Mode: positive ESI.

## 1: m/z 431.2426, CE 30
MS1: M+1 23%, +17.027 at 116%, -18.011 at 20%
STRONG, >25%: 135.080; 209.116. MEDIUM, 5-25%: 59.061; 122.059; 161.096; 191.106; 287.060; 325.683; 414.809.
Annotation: Ion formula probably C25H35O6+. This ion alone may not settle the call. Estimated probability 0.79. It comes off at 3.8 min.
Annotated peaks: m/z 135.080 C9H11O+; m/z 161.096 C11H13O+; m/z 191.106 C12H15O2+

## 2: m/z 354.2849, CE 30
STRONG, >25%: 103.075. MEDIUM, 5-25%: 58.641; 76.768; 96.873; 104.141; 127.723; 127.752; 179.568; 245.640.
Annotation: Ion formula probably C17H40NO6+. This scan alone may not settle the call. Some main peaks are unassigned, so the spectrum may be mixed. It comes off at 4.0 min.

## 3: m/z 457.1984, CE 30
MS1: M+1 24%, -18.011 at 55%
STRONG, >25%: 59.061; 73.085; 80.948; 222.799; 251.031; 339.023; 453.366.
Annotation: Ion formula C24H34KO6+; adduct and structure open. This ion alone may not settle the call. Some main peaks are unassigned, so the spectrum may be mixed. It comes off at 3.8 min.

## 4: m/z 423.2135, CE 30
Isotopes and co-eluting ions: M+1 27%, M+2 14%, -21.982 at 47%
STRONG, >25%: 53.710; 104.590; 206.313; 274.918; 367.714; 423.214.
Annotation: Ion formula C24H32NaO5+; adduct and structure open. This ion alone may not settle the call. Some main peaks are unassigned, so the spectrum may be mixed. It comes off at 3.8 min.

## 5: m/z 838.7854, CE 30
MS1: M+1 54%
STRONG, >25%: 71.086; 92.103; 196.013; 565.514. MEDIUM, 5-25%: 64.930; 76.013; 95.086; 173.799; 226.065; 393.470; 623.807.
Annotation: Ion formula probably C52H104NO6+. Some main peaks are unassigned, so the spectrum may be mixed. It comes off at 3.7 min.

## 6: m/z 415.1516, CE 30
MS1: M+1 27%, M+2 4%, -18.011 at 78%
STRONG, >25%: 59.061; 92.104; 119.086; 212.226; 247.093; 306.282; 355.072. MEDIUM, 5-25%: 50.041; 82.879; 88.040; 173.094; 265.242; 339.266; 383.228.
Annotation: Ion formula C21H28KO6+; adduct and structure open. This ion alone may not settle the call. Some main peaks are unassigned, so the spectrum may be mixed. It comes off at 3.7 min.

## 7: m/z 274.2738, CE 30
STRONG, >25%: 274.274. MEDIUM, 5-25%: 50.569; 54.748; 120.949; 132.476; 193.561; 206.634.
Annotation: Ion formula C16H36NO2+; adduct and structure open. This scan alone may not settle the call. The spectrum may be mixed. It comes off at 3.9 min.

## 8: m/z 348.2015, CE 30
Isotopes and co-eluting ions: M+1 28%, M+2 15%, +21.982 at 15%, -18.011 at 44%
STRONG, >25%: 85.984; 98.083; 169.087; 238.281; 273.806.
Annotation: Ion formula probably C16H30NO7+. Some main peaks are unassigned, so the spectrum may be mixed. It comes off at 4.0 min.

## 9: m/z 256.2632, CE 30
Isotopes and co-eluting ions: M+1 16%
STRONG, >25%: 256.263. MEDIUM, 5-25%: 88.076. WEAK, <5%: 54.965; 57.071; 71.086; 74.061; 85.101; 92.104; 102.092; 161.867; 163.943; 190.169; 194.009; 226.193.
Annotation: [M+H]+ of C16H33NO; a weak lead is Palmitamide, CCCCCCCCCCCCCCCC(N)=O or something close to it. Estimated probability 0.60. It comes off at 3.9 min.
Annotated peaks: m/z 57.071 C4H9+; m/z 71.086 C5H11+; m/z 74.061 C3H8NO+; m/z 85.101 C6H13+; m/z 88.076 C4H10NO+; m/z 102.092 C5H12NO+; m/z 256.263 C16H34NO+ precursor
Structure candidates for C16H33NO [M+H]+, most likely first: Palmitamide, CCCCCCCCCCCCCCCC(N)=O 39%; 4-Dodecylmorpholine, CCCCCCCCCCCCN1CCOCC1 5%; none of these 56%

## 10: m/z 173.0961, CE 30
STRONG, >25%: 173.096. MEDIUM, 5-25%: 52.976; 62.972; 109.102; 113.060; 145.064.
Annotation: Ion formula C12H13O+; adduct and structure open. This scan alone may not settle the call. The spectrum may be mixed. It comes off at 3.8 min.

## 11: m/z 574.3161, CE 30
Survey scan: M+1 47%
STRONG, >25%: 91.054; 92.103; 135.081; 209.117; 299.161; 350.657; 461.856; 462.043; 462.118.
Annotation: Ion formula C35H44NO6+; adduct and structure open. This scan alone may not settle the call. It comes off at 4.0 min.

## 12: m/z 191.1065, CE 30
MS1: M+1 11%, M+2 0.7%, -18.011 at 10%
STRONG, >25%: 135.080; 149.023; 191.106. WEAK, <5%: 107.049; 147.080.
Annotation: Ion formula C12H15O2+; adduct and structure open. This ion alone may not settle the call. Some main peaks are unassigned, so the spectrum may be mixed. It comes off at 3.9 min.

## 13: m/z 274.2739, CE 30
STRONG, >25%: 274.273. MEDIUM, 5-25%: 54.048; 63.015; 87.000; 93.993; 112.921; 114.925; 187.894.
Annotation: Ion formula probably C16H36NO2+. The spectrum may be mixed. It comes off at 3.8 min.

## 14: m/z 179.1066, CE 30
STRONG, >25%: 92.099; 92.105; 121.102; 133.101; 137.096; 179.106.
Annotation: Ion C11H15O2+, likely [M+H]+ of C11H14O2; structure open. This scan alone may not settle the call. Estimated probability 0.89. The spectrum may be mixed. It comes off at 3.8 min.
Annotated peaks: m/z 121.102 C9H13+; m/z 133.101 C10H13+; m/z 137.096 C9H13O+; m/z 179.106 C11H15O2+ precursor

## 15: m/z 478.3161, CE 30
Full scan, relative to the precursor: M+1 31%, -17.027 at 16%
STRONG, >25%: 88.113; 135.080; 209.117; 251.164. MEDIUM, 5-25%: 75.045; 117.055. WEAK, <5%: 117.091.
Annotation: Ion formula probably C27H44NO6+. Class: Benzene and substituted derivatives. Estimated probability 0.81. It comes off at 3.9 min.
Annotated peaks: m/z 75.045 C3H7O2+; m/z 117.055 C5H9O3+; m/z 117.091 C6H13O2+; m/z 135.080 C9H11O+; m/z 209.117 C12H17O3+

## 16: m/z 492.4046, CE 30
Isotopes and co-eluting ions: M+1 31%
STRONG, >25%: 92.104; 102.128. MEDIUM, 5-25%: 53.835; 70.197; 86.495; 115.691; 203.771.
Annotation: Ion formula probably C30H54NO4+. Some main peaks are unassigned, so the spectrum may be mixed. It comes off at 3.8 min.

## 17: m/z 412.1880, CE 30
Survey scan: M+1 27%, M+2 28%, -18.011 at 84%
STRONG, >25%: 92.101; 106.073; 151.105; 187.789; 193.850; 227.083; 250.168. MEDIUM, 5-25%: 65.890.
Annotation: Ion formula C21H31ClNO5+; adduct and structure open. This scan alone may not settle the call. Some main peaks are unassigned, so the spectrum may be mixed. It comes off at 4.0 min.

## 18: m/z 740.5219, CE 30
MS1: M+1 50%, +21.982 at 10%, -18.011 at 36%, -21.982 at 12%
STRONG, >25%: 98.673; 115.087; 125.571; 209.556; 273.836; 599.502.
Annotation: Ion formula probably C41H75NO8P+. This scan alone may not settle the call. Some main peaks are unassigned, so the spectrum may be mixed. It comes off at 3.7 min.

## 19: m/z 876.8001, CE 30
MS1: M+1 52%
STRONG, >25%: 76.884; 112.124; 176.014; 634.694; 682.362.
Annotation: Ion formula probably C55H106NO6+. It comes off at 3.7 min.

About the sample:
Species: Homo sapiens
MS platform: Thermo Q Exactive Orbitrap
Study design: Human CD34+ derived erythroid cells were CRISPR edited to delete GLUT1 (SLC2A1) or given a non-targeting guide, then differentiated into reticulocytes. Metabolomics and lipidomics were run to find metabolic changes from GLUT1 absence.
Sample: method: lipidomics, positive mode; material: cultured CD34+-derived reticulocytes; extract: MeOH:MeCN:H2O (5:3:2)
Study: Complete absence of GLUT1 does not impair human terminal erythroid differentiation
